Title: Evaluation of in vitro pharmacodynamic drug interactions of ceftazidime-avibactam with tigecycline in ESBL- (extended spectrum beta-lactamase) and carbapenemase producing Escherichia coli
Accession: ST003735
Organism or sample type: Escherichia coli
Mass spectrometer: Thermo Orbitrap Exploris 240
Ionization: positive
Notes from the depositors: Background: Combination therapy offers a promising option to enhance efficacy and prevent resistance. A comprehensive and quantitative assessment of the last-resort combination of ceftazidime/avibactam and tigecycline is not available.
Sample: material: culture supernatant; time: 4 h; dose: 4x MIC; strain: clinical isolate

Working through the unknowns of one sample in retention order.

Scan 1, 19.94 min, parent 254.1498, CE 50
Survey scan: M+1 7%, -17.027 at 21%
productMz: 51.977, i: 21;
productMz: 70.065, i: 45, label: C4H8N+;
productMz: 84.081, i: 30, label: C5H10N+;
productMz: 98.060, i: 25, label: C5H8NO+;
productMz: 125.071, i: 64, label: C6H9N2O+;
productMz: 195.114, i: 23, label: C10H15N2O2+ (loss of C2H5NO);
productMz: 209.127, i: 100;
productMz: 226.152, i: 30
What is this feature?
Ion formula C12H20N3O3+; adduct and structure open. Confidence 0.92.

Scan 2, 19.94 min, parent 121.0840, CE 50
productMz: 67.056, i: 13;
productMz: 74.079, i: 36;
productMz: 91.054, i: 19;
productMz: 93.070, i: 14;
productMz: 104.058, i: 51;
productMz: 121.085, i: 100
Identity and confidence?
Ion formula C8H10N+; adduct and structure open. What was isolated is the M+1 isotope of that ion. The spectrum may be mixed.

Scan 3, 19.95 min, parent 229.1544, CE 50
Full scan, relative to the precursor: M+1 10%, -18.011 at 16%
productMz: 70.065, i: 100, label: C4H8N+
Best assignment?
Likely formula C11H20N2O3 ([M+H]+, ion C11H21N2O3+). Confidence 0.72.
Candidates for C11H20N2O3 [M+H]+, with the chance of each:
Pro-ile, CCC(C)C(NC(=O)C1CCCN1)C(=O)O (0.13)
none of these (0.87)
